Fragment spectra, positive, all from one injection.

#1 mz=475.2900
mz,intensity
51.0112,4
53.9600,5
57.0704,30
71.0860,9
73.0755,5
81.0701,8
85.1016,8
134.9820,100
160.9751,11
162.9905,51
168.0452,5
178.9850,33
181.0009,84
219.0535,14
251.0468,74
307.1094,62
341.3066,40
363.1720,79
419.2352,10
Low-mass fragments fit 85.1016 C6H13+, 81.0701 C6H9+, 73.0755 C3H9N2+, 71.0860 C5H11+, 57.0704 C4H9+. Formula: undetermined. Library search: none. It comes off at 494 s.

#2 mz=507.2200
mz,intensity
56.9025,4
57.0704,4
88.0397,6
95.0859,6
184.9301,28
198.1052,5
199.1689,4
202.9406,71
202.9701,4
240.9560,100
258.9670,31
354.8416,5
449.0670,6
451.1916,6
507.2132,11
Low-mass fragments fit 95.0859 C7H11+, 88.0397 C3H6NO2+. Formula: undetermined. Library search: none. It comes off at 498 s.

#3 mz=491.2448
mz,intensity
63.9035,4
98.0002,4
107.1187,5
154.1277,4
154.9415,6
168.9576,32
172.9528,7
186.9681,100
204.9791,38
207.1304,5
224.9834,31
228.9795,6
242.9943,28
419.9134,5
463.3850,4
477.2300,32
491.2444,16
Candidate ion formulas, none certain: C25H40NaO6S+ (score 0.09, explains 75%). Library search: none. It comes off at 502 s.

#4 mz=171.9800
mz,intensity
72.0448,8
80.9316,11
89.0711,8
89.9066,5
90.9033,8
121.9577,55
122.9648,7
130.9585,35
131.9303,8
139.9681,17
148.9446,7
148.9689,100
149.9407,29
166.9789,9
Reads as inorganic or metal-containing ion. It comes off at 514 s.

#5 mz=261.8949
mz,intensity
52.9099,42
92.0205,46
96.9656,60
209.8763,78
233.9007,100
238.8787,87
Reads as inorganic or metal-containing ion. It comes off at 514 s.

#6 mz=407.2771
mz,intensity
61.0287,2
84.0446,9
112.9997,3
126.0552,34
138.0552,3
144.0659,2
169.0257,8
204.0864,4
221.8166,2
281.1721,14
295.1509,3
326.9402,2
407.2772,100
Tentative composition C22H40NaO5+. Another ion of the same compound would help confirm this. It comes off at 518 s.

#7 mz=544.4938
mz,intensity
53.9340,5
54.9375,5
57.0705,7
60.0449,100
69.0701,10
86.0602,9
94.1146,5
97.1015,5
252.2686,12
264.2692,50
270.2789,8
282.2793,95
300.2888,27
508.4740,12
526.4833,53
A weak lead: Cer 32:0;O4, C32H65NO5, [M+H]+. It comes off at 521 s.
Peak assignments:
- 526.4833 C32H64NO4+ (loss of H2O)
- 508.4740 C32H62NO3+ (loss of 2 H2O)
- 300.2888 C18H38NO2+
- 282.2793 C18H36NO+
- 270.2789 C17H36NO+
- 264.2692 C18H34N+
- 252.2686 C17H34N+
- 97.1015 C7H13+
- 86.0602 C4H8NO+
- 69.0701 C5H9+
- 60.0449 C2H6NO+
- 57.0705 C4H9+

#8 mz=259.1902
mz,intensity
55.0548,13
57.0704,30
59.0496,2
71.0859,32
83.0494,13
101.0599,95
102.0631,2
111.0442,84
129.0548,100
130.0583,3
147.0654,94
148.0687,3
[M+H]+ of C14H26O4; probably Mono(2-ethylhexyl) adipate, CCCCC(CC)COC(=O)CCCCC(=O)O or a near isomer. Class: Fatty Acyls. It comes off at 540 s.
Peak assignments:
- 147.0654 C6H11O4+
- 129.0548 C6H9O3+
- 111.0442 C6H7O2+
- 101.0599 C5H9O2+
- 83.0494 C5H7O+
- 71.0859 C5H11+
- 57.0704 C4H9+
- 55.0548 C4H7+
Ranked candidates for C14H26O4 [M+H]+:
- Mono(2-ethylhexyl) adipate, CCCCC(CC)COC(=O)CCCCC(=O)O: 0.40
- Diisobutyl adipate, CC(C)COC(=O)CCCCC(=O)OCC(C)C: 0.04
- other: 0.56

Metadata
Organism: Mus musculus
MS platform: Q Exactive
Method: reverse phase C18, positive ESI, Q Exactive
Extract: methanol-water (1:1)
Material: ileum
Dataset: ABX 3D Mouse Plates 1-16
